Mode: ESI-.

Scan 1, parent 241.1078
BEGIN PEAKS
197.1177/100 C11H17O3- loss of CO2
241.1080/65 C12H17O5- precursor
179.1072/8 C11H15O2- loss of CH2O3
198.1209/8
71.0489/5
69.0332/3
153.1274/3
END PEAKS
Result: Ion formula probably C12H17O5-. This spectrum alone may not be enough to confirm it. Confidence 0.69. Collision energy 27.5.

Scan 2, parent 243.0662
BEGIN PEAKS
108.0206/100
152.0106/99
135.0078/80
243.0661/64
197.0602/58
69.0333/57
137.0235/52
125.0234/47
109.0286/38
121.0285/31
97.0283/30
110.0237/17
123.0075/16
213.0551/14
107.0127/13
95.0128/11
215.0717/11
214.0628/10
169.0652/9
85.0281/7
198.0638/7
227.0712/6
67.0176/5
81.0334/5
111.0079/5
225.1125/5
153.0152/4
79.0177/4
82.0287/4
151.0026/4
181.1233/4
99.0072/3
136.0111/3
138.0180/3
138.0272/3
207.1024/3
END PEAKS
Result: Losses from the precursor: CO to 215.0717, CH2O to 213.0551, CH2O2 to 197.0602. By mass alone: 108.0206 C4H2N3O-. No confident formula. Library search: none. Collision energy 27.5.

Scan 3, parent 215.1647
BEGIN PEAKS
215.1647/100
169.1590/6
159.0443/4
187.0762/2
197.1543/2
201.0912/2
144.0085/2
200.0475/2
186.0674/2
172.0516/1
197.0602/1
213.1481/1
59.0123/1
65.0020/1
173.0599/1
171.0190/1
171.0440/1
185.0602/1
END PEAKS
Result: The ion is C12H23O3-. Collision energy 27.5.

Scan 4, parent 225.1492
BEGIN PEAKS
225.1491/100 C13H21O3- precursor
207.1384/24 C13H19O2- loss of H2O
195.1386/9 C12H19O2- loss of CH2O
197.0604/7
59.0125/6
207.1030/6
197.1542/6 C12H21O2- loss of CO
181.1226/4 C11H17O2- loss of C2H4O
208.1420/2
163.1121/2 C11H15O- loss of C2H6O2
196.0516/2
83.0490/2
195.0289/2
209.0601/2
93.0334/2
65.0019/1
101.0228/1
137.0236/1
151.0393/1
163.1475/1
181.1586/1
189.1275/1 C13H17O- loss of 2 H2O
109.0648/1
68.9968/1
136.9875/1
97.0285/1 C5H5O2-
97.0643/1
111.0444/1 C6H7O2-
165.0182/1
211.0761/1
57.0331/1
81.0332/1
210.0690/1
210.0512/1
END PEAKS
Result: Tentatively the lipid FA 13:2;O (C13H22O3, [M-H]-). Confidence 0.59. Collision energy 27.5.

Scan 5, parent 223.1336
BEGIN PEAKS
223.1335/100 C13H19O3- precursor
195.1384/32 C12H19O2- loss of CO
205.1228/22 C13H17O2- loss of H2O
179.1434/13 C12H19O- loss of CO2
167.1068/11 C10H15O2- loss of C3H4O
69.0332/7
59.0124/7
179.1077/4 C11H15O2- loss of C2H4O
196.1419/3
71.0489/3
206.1263/3
177.1279/2 C12H17O- loss of CH2O2
85.0645/2
149.0959/2
57.0331/1
83.0491/1
161.1332/1 C12H17- loss of CH2O3
73.0281/1
125.0960/1
157.1205/1
168.1102/1
END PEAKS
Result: Ion formula probably C13H19O3-. This spectrum alone may not be enough to confirm it. Confidence 0.76. Collision energy 27.5.

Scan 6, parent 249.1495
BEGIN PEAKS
249.1494/100 C15H21O3- precursor
69.0333/39
231.1385/39 C15H19O2- loss of H2O
221.1539/17 C14H21O2- loss of CO
205.1588/13 C14H21O- loss of CO2
205.1231/12 C13H17O2- loss of C2H4O
59.0125/11
193.1228/10 C12H17O2- loss of C3H4O
187.1486/4 C14H19- loss of CH2O3
95.0491/4
149.1324/4
167.1075/4 C10H15O2- loss of C5H6O
83.0488/3
232.1428/3
134.0726/3
203.1430/3
111.0808/2 C7H11O-
57.0332/2
109.0648/2
160.0546/2
177.0188/2
97.0648/2
71.0127/2
93.0334/2
END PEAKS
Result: The ion is C15H21O3-. Confidence 1.00. Collision energy 27.5.

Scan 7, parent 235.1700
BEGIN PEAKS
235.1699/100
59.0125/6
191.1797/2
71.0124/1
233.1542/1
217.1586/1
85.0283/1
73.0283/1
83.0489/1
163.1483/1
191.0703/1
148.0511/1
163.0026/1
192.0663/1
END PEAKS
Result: Losses from the precursor: H2O to 217.1586, CO2 to 191.1797. No confident formula. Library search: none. Collision energy 27.5.

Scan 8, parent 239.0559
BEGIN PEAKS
179.0343/100 C9H7O4- loss of C2H4O2
239.0558/92 C11H11O6- precursor
177.0550/63 C10H9O3- loss of CH2O3
149.0599/52 C9H9O2- loss of C2H2O4
107.0491/42
133.0650/23 C9H9O-
87.0074/13
59.0125/9
106.0412/9
121.0283/9
180.0376/7
195.0663/6 C10H11O4- loss of CO2
135.0443/6 C8H7O2-
178.0582/5
221.0452/5 C11H9O5- loss of H2O
179.0548/4
108.0204/4
150.0632/3
END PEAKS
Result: Ion formula probably C11H11O6-. This spectrum alone may not be enough to confirm it. Confidence 0.72. Collision energy 27.5.

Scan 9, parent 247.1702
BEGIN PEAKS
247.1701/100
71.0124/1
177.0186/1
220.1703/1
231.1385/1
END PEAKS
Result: Ion formula probably C16H23O2-. Collision energy 27.5.

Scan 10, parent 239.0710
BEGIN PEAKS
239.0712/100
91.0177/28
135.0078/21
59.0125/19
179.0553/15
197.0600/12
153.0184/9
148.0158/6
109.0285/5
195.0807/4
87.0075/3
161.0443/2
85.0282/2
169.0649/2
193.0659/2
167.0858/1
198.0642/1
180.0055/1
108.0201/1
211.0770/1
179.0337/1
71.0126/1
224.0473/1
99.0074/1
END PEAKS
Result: Losses from the precursor: C2H2O to 197.0600, CO2 to 195.0807. No confident formula. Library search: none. Collision energy 27.5.

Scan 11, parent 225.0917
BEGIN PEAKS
225.0916/100 C15H13O2- precursor
223.0760/73
196.0524/61 C13H8O2-•
209.0602/57 C14H9O2- loss of CH4
197.0596/24
210.0653/17
211.0758/9 C14H11O2- loss of CH2
197.0961/5
207.0811/4 C15H11O- loss of H2O
179.0864/3
59.0124/3
END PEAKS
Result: Likely formula C15H14O2 ([M-H]-, ion C15H13O2-). Confidence 0.93. Collision energy 27.5.
Ranked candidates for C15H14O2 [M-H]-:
- Deoxylapachol, CC(C)=CCC1=CC(=O)c2ccccc2C1=O, p=10%
- 4-[(1S)-1-phenylprop-2-enyl]benzene-1,2-diol, C=CC(c1ccccc1)c1ccc(O)c(O)c1, p=7%
- none of these, p=83%

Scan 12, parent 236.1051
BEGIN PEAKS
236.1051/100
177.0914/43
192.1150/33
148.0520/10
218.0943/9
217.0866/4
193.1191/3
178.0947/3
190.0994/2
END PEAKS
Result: Losses from the precursor: H2O to 218.0943, CO2 to 192.1150. No confident formula. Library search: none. Collision energy 27.5.

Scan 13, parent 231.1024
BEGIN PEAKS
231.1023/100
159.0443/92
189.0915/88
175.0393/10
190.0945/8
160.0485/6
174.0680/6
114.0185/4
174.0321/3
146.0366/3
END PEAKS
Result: Losses from the precursor: C2H2O to 189.0915, C4H8 to 175.0393. No confident formula. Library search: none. Collision energy 27.5.

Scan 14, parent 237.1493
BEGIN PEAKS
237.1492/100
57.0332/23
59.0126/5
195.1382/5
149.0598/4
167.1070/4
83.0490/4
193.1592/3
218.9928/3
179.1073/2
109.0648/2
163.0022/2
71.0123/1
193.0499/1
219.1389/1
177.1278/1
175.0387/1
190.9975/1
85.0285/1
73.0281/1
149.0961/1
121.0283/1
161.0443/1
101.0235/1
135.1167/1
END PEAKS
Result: Losses from the precursor: C2H2O to 195.1382, CO2 to 193.1592. No confident formula. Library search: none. Collision energy 27.5.

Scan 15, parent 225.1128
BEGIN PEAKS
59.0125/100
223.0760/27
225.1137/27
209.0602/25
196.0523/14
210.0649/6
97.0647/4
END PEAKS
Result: Ion formula probably C12H17O4-. This spectrum alone may not be enough to confirm it. Collision energy 27.5.

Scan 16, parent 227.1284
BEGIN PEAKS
209.1177/100 C12H17O3- loss of H2O
210.1211/9
83.0490/8
163.1118/7 C11H15O- loss of CH2O2 + H2O
84.0204/5
165.1276/5 C11H17O- loss of CH2O3
227.1280/3 C12H19O4- precursor
END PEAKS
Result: Ion formula probably C12H19O4-. This spectrum alone may not be enough to confirm it. Confidence 0.83. Collision energy 27.5.
